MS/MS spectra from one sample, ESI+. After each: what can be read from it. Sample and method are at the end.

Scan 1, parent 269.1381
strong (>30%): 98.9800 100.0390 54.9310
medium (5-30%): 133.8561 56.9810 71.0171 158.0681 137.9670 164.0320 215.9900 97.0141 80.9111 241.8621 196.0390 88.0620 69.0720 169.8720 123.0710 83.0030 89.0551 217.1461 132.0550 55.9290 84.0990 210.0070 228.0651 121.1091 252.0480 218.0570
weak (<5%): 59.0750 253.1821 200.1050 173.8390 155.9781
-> Unassigned. RT 376 s.

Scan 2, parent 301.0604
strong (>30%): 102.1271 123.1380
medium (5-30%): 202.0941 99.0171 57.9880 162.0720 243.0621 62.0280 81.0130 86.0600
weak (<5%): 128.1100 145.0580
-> No confident match or formula. RT 376 s.

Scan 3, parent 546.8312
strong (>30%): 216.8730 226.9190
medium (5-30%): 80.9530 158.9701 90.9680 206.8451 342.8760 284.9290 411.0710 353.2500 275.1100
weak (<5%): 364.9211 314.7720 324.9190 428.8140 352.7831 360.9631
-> Reads as inorganic or metal-containing ion. RT 376 s.

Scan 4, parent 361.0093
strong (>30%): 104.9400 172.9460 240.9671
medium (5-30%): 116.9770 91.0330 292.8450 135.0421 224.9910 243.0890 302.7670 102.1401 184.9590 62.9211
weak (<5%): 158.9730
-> Reads as inorganic or metal-containing ion. RT 376 s.

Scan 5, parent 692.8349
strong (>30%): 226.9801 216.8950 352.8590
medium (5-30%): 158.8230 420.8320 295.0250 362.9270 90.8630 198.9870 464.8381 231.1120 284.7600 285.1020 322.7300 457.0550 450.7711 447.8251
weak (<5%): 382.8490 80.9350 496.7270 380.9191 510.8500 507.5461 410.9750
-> Reads as inorganic or metal-containing ion. RT 376 s.

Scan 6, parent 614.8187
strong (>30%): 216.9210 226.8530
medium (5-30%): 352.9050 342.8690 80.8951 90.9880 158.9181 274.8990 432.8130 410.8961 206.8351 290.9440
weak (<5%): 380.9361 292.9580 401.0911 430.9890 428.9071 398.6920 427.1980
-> Reads as inorganic or metal-containing ion. RT 376 s.

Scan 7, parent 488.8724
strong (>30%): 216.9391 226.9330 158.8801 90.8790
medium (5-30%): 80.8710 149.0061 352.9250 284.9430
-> Reads as inorganic or metal-containing ion. RT 376 s.

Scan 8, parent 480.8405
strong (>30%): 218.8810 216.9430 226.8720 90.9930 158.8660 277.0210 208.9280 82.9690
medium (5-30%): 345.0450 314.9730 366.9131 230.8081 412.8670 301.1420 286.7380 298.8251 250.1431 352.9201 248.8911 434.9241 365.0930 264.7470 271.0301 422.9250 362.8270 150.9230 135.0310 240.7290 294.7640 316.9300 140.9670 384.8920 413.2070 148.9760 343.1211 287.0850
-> Reads as inorganic or metal-containing ion. RT 376 s.

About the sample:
Source: Homo sapiens
Acquired on: Orbitrap Eclipse
This injection: method: MS/MS in quadrupole linear ion trap; material: plasma (NIST SRM 1950 reference material)
Data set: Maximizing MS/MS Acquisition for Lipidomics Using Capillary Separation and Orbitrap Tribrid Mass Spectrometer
